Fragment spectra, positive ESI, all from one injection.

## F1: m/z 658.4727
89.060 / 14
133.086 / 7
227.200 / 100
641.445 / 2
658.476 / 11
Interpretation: [M+NH4]+ of C32H64O12; probably CCCCCCCCCCCC(=O)OCCOCCOCCOCCOCCOCCOCCOCCOCCOCCO or a near isomer. Likely class: Fatty Acyls. Retention 9.5 min.
Annotated peaks: m/z 658.476 precursor; m/z 227.200 C14H27O2+; m/z 133.086 C6H13O3+; m/z 89.060 C4H9O2+
Possible structures for C32H64O12 [M+NH4]+ (probability): CCCCCCCCCCCC(=O)OCCOCCOCCOCCOCCOCCOCCOCCOCCOCCO, p=0.75; other, p=0.25

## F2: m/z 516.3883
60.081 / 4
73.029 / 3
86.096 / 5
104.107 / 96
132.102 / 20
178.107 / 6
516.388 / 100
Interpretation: Best ion formula, uncertain: C28H54NO7+. Retention 9.5 min.
Annotated peaks: m/z 516.388 precursor; m/z 178.107 C7H16NO4+; m/z 132.102 C6H14NO2+; m/z 104.107 C5H14NO+; m/z 86.096 C5H12N+

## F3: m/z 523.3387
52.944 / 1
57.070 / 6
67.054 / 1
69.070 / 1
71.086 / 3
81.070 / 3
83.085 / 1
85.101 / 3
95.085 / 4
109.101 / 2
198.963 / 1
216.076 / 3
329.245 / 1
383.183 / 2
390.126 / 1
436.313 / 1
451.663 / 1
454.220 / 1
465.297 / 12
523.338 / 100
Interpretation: Low-mass fragments fit 95.085 C7H11+, 85.101 C6H13+, 83.085 C6H11+, 81.070 C6H9+, 71.086 C5H11+, 69.070 C5H9+, 67.054 C5H7+. Retention 9.7 min.

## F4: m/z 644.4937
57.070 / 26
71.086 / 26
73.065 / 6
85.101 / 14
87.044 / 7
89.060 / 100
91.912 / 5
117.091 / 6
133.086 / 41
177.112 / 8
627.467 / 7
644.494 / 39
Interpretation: [M+NH4]+ of C32H66O11; a weak lead is CCCCCCCCCCCCOCCOCCOCCOCCOCCOCCOCCOCCOCCOCCO or something close to it. Likely class: Organooxygen compounds. Retention 9.7 min.
Annotated peaks: m/z 644.494 precursor; m/z 627.467 C32H67O11+ (loss of NH3); m/z 177.112 C8H17O4+; m/z 133.086 C6H13O3+; m/z 117.091 C6H13O2+; m/z 89.060 C4H9O2+; m/z 87.044 C4H7O2+; m/z 85.101 C6H13+; m/z 73.065 C4H9O+; m/z 71.086 C5H11+; m/z 57.070 C4H9+
Possible structures for C32H66O11 [M+NH4]+ (probability): CCCCCCCCCCCCOCCOCCOCCOCCOCCOCCOCCOCCOCCOCCO, p=0.53; other, p=0.47

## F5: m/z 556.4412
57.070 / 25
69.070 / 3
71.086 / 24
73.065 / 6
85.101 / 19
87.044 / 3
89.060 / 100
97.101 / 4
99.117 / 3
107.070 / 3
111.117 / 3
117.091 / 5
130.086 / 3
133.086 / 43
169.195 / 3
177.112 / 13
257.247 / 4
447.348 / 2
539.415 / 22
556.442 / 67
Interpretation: [M+NH4]+ of C28H58O9; a weak lead is Octaethylene glycol monododecyl ether, CCCCCCCCCCCCOCCOCCOCCOCCOCCOCCOCCOCCO or something close to it. Likely class: Organooxygen compounds. Retention 9.8 min.
Annotated peaks: m/z 556.442 precursor; m/z 539.415 C28H59O9+ (loss of NH3); m/z 177.112 C8H17O4+; m/z 133.086 C6H13O3+; m/z 117.091 C6H13O2+; m/z 89.060 C4H9O2+; m/z 85.101 C6H13+; m/z 73.065 C4H9O+; m/z 71.086 C5H11+; m/z 57.070 C4H9+
Possible structures for C28H58O9 [M+NH4]+ (probability): Octaethylene glycol monododecyl ether, CCCCCCCCCCCCOCCOCCOCCOCCOCCOCCOCCOCCO, p=0.60; other, p=0.40

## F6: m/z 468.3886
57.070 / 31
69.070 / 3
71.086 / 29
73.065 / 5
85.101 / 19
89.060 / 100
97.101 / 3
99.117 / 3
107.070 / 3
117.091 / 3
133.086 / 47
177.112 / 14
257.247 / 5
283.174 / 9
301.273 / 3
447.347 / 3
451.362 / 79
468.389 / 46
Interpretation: [M+NH4]+ of C24H50O7; a weak lead is Hexaethylene glycol monododecyl ether, CCCCCCCCCCCCOCCOCCOCCOCCOCCOCCO or something close to it. Likely class: Organooxygen compounds. Retention 9.8 min.
Annotated peaks: m/z 468.389 precursor; m/z 451.362 C24H51O7+ (loss of NH3); m/z 283.174 C12H27O7+; m/z 257.247 C16H33O2+; m/z 85.101 C6H13+; m/z 73.065 C4H9O+; m/z 71.086 C5H11+; m/z 57.070 C4H9+
Possible structures for C24H50O7 [M+NH4]+ (probability): Hexaethylene glycol monododecyl ether, CCCCCCCCCCCCOCCOCCOCCOCCOCCOCCO, p=0.57; other, p=0.43

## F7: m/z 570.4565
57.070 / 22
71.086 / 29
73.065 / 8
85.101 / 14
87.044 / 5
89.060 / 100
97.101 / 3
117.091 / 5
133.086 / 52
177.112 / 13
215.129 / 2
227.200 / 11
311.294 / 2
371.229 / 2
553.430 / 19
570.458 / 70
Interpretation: [M+NH4]+ of C29H60O9; a weak lead is CCCCCCCCCCCCCOCCOCCOCCOCCOCCOCCOCCOCCO or something close to it. Likely class: Organooxygen compounds. Retention 10.0 min.
Annotated peaks: m/z 570.458 precursor; m/z 553.430 C29H61O9+ (loss of NH3); m/z 227.200 C14H27O2+; m/z 177.112 C8H17O4+; m/z 133.086 C6H13O3+; m/z 117.091 C6H13O2+; m/z 89.060 C4H9O2+; m/z 87.044 C4H7O2+; m/z 85.101 C6H13+; m/z 73.065 C4H9O+; m/z 71.086 C5H11+; m/z 57.070 C4H9+
Possible structures for C29H60O9 [M+NH4]+ (probability): CCCCCCCCCCCCCOCCOCCOCCOCCOCCOCCOCCOCCO, p=0.41; CC(C)CCCCCCCCCCOCCOCCOCCOCCOCCOCCOCCOCCO, p=0.10; other, p=0.49

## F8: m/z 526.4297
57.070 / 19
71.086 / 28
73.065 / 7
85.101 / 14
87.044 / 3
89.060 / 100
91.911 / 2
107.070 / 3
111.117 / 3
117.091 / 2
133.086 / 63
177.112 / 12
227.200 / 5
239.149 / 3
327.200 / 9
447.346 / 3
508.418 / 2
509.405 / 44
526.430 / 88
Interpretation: [M+NH4]+ of C27H56O8; a weak lead is CCCCCCCCCCCCCOCCOCCOCCOCCOCCOCCOCCO or something close to it. Likely class: Organooxygen compounds. Retention 10.0 min.
Annotated peaks: m/z 526.430 precursor; m/z 509.405 C27H57O8+ (loss of NH3); m/z 327.200 C14H31O8+; m/z 227.200 C14H27O2+; m/z 85.101 C6H13+; m/z 73.065 C4H9O+; m/z 71.086 C5H11+; m/z 57.070 C4H9+
Possible structures for C27H56O8 [M+NH4]+ (probability): CCCCCCCCCCCCCOCCOCCOCCOCCOCCOCCOCCO, p=0.68; CC(C)CCCCCCCCCCOCCOCCOCCOCCOCCOCCOCCO, p=0.04; other, p=0.28

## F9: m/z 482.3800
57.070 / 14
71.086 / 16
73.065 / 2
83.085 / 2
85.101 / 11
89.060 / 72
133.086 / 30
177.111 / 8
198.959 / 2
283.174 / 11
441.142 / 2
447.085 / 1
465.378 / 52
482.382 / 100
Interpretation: Likely the lipid Cer 26:0;O4 (C26H53NO5, [M+Na]+). This ion alone may not settle the call. Retention 10.1 min.
Annotated peaks: m/z 482.382 precursor; m/z 85.101 C6H13+; m/z 71.086 C5H11+; m/z 57.070 C4H9+

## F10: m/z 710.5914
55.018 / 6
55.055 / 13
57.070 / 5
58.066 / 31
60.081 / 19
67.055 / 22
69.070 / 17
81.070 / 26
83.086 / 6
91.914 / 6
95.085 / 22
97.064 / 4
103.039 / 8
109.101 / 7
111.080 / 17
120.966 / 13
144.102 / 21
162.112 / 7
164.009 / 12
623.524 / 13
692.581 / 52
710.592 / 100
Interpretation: Best ion formula, uncertain: C42H80NO7+. Retention 10.2 min.
Annotated peaks: m/z 710.592 precursor; m/z 692.581 C42H78NO6+ (loss of H2O); m/z 623.524 C38H71O6+ (loss of C4H9NO); m/z 162.112 C7H16NO3+; m/z 144.102 C7H14NO2+; m/z 111.080 C7H11O+; m/z 109.101 C8H13+; m/z 103.039 C4H7O3+; m/z 97.064 C6H9O+; m/z 95.085 C7H11+; m/z 83.086 C6H11+; m/z 81.070 C6H9+; m/z 69.070 C5H9+; m/z 67.055 C5H7+; m/z 60.081 C3H10N+; m/z 58.066 C3H8N+; m/z 57.070 C4H9+; m/z 55.055 C4H7+; m/z 55.018 C3H3O+

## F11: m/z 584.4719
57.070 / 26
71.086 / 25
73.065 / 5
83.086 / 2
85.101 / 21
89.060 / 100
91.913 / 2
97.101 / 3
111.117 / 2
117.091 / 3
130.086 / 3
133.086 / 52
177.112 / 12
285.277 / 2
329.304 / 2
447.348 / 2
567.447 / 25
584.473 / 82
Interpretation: [M+NH4]+ of C30H62O9; a weak lead is CCCCCCCCCCCCCCOCCOCCOCCOCCOCCOCCOCCOCCO or something close to it. Likely class: Organooxygen compounds. Retention 10.2 min.
Annotated peaks: m/z 584.473 precursor; m/z 567.447 C30H63O9+ (loss of NH3); m/z 177.112 C8H17O4+; m/z 133.086 C6H13O3+; m/z 89.060 C4H9O2+; m/z 85.101 C6H13+; m/z 73.065 C4H9O+; m/z 71.086 C5H11+; m/z 57.070 C4H9+
Possible structures for C30H62O9 [M+NH4]+ (probability): CCCCCCCCCCCCCCOCCOCCOCCOCCOCCOCCOCCOCCO, p=0.59; other, p=0.41

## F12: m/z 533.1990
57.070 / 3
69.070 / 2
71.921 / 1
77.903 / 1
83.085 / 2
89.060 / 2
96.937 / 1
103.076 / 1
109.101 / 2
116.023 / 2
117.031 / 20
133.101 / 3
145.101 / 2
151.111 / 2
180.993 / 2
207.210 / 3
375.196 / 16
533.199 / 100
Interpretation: Likely formula C26H38O6S2 ([M+Na]+, ion C26H38NaO6S2+). Retention 10.3 min.
Annotated peaks: m/z 533.199 precursor; m/z 375.196 C20H32NaO3S+; m/z 207.210 C15H27+; m/z 180.993 C6H6NaO3S+; m/z 151.111 C10H15O+; m/z 145.101 C11H13+; m/z 133.101 C10H13+; m/z 117.031 C6H6NaO+; m/z 116.023 C6H5NaO+•; m/z 109.101 C8H13+; m/z 83.085 C6H11+; m/z 69.070 C5H9+; m/z 57.070 C4H9+
Possible structures for C26H38O6S2 [M+Na]+ (probability): CCCCCCCCCCCCCC(S(=O)(=O)Oc1ccccc1)S(=O)(=O)Oc1ccccc1 (in silico), p=0.14; other, p=0.86

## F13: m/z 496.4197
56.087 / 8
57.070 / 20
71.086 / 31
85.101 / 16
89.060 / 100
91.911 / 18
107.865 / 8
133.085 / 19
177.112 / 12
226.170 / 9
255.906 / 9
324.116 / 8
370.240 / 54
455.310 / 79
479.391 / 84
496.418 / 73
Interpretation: Likely formula C26H54O7 ([M+NH4]+, ion C26H58NO7+). Retention 10.3 min.

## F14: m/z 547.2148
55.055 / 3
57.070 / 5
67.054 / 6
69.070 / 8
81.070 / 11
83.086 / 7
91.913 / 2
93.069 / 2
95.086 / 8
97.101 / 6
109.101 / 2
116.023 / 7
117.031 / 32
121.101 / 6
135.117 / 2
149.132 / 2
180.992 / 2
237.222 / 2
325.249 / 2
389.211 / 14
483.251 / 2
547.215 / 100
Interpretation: Low-mass fragments fit 149.132 C11H17+, 135.117 C10H15+, 121.101 C9H13+, 97.101 C7H13+, 95.086 C7H11+, 93.069 C7H9+, 83.086 C6H11+, 81.070 C6H9+, 69.070 C5H9+, 67.054 C5H7+. Retention 10.4 min.

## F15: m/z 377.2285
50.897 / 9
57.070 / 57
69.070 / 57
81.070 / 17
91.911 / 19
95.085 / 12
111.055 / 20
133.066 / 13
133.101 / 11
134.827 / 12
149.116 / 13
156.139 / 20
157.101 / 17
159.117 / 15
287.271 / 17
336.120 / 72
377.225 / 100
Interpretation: Low-mass fragments fit 157.101 C12H13+, 133.101 C10H13+, 111.055 C5H7N2O+, 95.085 C7H11+, 81.070 C6H9+. Retention 10.4 min.

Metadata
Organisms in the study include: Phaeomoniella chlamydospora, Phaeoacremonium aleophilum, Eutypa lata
Instrument: Q Exactive
Material: fungal culture extract
Project: Fungal Siderophores
Tags: Wine, Fungus, Siderophore
Accession: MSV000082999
